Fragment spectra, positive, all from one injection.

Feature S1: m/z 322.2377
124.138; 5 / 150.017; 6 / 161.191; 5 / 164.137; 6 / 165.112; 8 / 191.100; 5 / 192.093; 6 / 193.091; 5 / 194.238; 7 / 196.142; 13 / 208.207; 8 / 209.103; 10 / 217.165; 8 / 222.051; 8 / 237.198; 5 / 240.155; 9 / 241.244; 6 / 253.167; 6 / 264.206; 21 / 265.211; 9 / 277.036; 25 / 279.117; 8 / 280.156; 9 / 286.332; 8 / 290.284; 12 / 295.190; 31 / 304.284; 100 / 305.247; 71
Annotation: Tentative composition C19H32NO3+. Some main peaks are unassigned, so the spectrum may be mixed. RT 731 s.

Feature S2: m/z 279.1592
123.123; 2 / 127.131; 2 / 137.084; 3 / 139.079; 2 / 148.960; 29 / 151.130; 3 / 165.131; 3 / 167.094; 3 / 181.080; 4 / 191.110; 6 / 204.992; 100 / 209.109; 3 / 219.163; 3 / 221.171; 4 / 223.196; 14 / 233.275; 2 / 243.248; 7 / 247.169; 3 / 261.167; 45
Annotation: Ion formula C16H23O4+; adduct and structure open. This scan alone may not settle the call. Some main peaks are unassigned, so the spectrum may be mixed. RT 735 s.

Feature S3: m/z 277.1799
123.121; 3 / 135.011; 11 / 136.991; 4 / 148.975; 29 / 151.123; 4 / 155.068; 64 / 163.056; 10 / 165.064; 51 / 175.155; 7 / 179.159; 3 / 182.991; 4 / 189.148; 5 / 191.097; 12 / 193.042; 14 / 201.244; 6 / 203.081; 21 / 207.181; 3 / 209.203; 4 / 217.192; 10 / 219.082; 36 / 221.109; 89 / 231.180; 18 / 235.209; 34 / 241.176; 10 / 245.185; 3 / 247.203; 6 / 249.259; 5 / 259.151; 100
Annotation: Ion formula C17H25O3+; adduct and structure open. This scan alone may not settle the call. Some main peaks are unassigned, so the spectrum may be mixed. RT 738 s.

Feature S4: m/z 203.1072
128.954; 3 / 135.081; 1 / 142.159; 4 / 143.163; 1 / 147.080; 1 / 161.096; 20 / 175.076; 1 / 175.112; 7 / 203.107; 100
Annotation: Tentative composition C13H15O2+. RT 743 s.
Annotated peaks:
- 161.096 = C11H13O+ loss of C2H2O
- 175.076 = C11H11O2+ loss of C2H4
- 175.112 = C12H15O+ loss of CO
- 203.107 = precursor

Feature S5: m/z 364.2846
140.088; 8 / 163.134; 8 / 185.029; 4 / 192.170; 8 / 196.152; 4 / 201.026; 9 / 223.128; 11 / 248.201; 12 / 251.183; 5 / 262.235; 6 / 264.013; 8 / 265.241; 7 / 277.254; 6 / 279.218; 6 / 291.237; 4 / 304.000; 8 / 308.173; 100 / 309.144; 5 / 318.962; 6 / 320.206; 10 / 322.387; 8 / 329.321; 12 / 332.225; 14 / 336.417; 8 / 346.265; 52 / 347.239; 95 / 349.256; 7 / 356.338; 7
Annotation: Tentative composition C22H38NO3+. Some main peaks are unassigned, so the spectrum may be mixed. RT 745 s.

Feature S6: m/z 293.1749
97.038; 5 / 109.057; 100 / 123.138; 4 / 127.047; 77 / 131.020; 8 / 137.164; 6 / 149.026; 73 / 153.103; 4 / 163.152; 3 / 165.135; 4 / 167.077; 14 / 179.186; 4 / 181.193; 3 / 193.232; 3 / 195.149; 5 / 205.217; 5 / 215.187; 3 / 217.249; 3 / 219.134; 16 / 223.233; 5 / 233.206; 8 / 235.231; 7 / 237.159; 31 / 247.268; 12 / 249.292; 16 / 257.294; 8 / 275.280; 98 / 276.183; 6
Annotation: Ion formula C17H25O4+; adduct and structure open. This scan alone may not settle the call. Some main peaks are unassigned, so the spectrum may be mixed. RT 747 s.

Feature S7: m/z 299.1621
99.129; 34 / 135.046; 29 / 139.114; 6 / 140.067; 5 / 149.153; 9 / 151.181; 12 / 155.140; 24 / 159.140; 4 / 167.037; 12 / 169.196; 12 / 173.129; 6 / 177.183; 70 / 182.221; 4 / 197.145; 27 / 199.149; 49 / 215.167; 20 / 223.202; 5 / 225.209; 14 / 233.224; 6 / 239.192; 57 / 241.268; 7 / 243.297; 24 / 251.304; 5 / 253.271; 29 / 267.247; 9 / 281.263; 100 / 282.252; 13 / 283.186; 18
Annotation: Ion formula C17H24NaO3+; adduct and structure open. This ion alone may not settle the call. Some main peaks are unassigned, so the spectrum may be mixed. RT 749 s.

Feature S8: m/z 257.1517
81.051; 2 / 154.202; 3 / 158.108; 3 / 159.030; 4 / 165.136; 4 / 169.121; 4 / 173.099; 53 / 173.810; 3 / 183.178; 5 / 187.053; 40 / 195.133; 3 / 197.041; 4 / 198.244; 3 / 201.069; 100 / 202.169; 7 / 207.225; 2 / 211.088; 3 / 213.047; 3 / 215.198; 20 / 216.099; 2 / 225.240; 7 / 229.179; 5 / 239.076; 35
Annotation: Tentative composition C15H22NaO2+. This ion alone may not settle the call. Some main peaks are unassigned, so the spectrum may be mixed. RT 753 s.

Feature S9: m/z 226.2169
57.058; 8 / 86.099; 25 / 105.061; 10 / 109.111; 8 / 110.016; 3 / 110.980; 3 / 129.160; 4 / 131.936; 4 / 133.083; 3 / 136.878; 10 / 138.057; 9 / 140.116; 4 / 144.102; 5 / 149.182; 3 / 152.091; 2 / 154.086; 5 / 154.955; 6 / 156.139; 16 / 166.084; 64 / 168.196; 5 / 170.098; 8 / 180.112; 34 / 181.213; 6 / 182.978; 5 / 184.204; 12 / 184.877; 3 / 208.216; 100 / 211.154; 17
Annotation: No formula scored well. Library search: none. RT 754 s.

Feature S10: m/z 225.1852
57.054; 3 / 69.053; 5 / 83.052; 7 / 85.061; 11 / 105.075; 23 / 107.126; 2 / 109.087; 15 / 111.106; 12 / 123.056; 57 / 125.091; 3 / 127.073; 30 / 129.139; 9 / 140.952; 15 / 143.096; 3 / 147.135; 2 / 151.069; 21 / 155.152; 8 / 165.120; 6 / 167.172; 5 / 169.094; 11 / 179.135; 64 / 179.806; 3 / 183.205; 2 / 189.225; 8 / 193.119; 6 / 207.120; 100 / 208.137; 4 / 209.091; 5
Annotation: Ion formula C14H25O2+; adduct and structure open. This scan alone may not settle the call. Some main peaks are unassigned, so the spectrum may be mixed. RT 756 s.

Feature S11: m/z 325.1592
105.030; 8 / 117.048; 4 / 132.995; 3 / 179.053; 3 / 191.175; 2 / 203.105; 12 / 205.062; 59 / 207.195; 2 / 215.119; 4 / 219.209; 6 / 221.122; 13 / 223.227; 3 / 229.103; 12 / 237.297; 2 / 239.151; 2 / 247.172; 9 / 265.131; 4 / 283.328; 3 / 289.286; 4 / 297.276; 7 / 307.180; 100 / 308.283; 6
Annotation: Ion formula C24H21O+; adduct and structure open. This scan alone may not settle the call. Some main peaks are unassigned, so the spectrum may be mixed. RT 758 s.

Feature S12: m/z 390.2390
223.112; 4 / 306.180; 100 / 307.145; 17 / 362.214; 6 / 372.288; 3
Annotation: C21H32N3O4+; most likely C21H31N3O4 as [M+H]+. No structure assigned. This scan alone may not settle the call. RT 761 s.
Annotated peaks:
- 306.180 = C16H24N3O3+ loss of C5H8O

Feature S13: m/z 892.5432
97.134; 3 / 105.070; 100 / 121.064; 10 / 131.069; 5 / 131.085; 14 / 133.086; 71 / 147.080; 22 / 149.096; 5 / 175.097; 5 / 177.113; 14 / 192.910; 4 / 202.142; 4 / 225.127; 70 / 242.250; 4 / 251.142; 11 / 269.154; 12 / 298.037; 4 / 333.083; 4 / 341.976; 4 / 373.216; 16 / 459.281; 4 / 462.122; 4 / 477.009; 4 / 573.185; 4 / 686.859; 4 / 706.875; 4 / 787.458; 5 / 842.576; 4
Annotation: Tentative composition C48H78NO14+. RT 771 s.
Possible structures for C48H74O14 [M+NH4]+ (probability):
- CC(c1ccccc1)c1ccc(OCCOCCOCCOCCOCCOCCOCCOCCOCCOCCOCCOCCOCCO)c(C(C)c2ccccc2)c1 23%
- none of these 77%
Annotated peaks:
- 105.070 = C8H9+
- 121.064 = C8H9O+
- 131.085 = C10H11+
- 147.080 = C10H11O+
- 149.096 = C10H13O+
- 225.127 = C16H17O+
- 269.154 = C18H21O2+
- 373.216 = C26H29O2+
- 459.281 = C20H43O11+

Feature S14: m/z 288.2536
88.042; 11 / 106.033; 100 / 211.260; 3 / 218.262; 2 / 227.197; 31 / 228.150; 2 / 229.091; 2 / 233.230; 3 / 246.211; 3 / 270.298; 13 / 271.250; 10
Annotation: Tentative composition C16H34NO3+. Some main peaks are unassigned, so the spectrum may be mixed. RT 773 s.

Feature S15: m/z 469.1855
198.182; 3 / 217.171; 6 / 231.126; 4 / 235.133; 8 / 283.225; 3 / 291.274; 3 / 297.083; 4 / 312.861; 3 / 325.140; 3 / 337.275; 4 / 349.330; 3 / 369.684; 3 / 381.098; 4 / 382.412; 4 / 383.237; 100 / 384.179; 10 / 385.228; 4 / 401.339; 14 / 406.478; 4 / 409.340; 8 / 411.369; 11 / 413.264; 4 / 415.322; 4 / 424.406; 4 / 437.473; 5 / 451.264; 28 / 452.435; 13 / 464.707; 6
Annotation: Tentative composition C26H29O8+. This scan alone may not settle the call. Some main peaks are unassigned, so the spectrum may be mixed. RT 776 s.

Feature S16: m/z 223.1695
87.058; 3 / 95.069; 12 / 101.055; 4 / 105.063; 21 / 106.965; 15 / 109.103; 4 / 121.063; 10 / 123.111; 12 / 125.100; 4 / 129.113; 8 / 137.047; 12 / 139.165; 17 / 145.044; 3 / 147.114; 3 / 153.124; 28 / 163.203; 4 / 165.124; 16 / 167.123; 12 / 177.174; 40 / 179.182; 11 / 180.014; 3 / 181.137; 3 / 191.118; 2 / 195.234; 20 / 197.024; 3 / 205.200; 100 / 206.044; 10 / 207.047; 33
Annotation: Tentative composition C14H23O2+. This scan alone may not settle the call. Some main peaks are unassigned, so the spectrum may be mixed. RT 778 s.

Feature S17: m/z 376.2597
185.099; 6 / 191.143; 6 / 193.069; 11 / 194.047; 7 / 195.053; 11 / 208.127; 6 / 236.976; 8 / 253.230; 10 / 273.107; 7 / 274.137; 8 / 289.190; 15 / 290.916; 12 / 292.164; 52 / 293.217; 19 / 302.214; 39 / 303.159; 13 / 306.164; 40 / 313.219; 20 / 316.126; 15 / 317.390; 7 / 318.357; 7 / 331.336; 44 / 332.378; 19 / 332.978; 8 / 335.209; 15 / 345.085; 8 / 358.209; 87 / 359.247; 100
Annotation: Ion formula C21H34N3O3+; adduct and structure open. This scan alone may not settle the call. RT 781 s.

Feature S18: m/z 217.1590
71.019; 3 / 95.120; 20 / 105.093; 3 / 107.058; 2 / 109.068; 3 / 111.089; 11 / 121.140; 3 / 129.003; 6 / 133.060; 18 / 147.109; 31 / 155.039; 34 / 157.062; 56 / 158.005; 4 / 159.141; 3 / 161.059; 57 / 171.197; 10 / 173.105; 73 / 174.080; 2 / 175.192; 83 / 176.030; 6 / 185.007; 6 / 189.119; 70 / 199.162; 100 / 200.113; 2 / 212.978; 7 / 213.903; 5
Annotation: Ion formula C15H21O+; adduct and structure open. This scan alone may not settle the call. Some main peaks are unassigned, so the spectrum may be mixed. RT 785 s.

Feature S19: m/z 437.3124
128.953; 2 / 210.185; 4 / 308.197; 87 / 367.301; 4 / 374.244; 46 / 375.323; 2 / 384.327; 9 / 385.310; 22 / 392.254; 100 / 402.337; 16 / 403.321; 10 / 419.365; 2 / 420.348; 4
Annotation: Tentative composition C23H41N4O4+. RT 788 s.
Annotated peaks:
- 308.197 = C16H26N3O3+ loss of C7H15NO
- 374.244 = C21H32N3O3+ loss of C2H9NO
- 392.254 = C21H34N3O4+ loss of C2H7N

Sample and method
Source: Homo sapiens
Acquired on: LTQ Orbitrap Velos
Time: 36 h
Material: primary lung fibroblasts
Treatment: mock infection (no virus)
Method: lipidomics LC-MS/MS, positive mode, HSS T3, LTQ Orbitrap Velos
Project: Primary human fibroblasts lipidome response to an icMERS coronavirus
